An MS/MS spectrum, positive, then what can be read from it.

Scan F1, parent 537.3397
97.0647 5 C6H9O+
99.0443 8 C5H7O2+
107.0858 8 C8H11+
109.1013 7 C8H13+
121.1015 5 C9H13+
123.0412 18 C5H8NaO2+
123.0808 8 C8H11O+
137.0572 7 C6H10NaO2+
139.0751 5 C8H11O2+
149.0967 4 C10H13O+
153.0526 5 C6H10NaO3+
165.0896 4 C8H14NaO2+
177.0901 6
179.0683 6 C8H12NaO3+
179.1069 5 C11H15O2+
181.0844 5 C8H14NaO3+
191.1068 5 C12H15O2+
193.0844 5 C9H14NaO3+
237.1096 8 C11H18NaO4+
282.2787 5
496.3484 5
537.3376 100 precursor
ID: Tentatively CC(C)(C)CC(C)(C)c1ccc(OCCOCCOCCOCCOCCOCCOCCO)cc1 (C28H50O8, [M+Na]+). Another ion of the same compound would help confirm this. Retention 626 s.

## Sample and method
Source given for the study: environmental samples
Acquired on: Q Exactive
Study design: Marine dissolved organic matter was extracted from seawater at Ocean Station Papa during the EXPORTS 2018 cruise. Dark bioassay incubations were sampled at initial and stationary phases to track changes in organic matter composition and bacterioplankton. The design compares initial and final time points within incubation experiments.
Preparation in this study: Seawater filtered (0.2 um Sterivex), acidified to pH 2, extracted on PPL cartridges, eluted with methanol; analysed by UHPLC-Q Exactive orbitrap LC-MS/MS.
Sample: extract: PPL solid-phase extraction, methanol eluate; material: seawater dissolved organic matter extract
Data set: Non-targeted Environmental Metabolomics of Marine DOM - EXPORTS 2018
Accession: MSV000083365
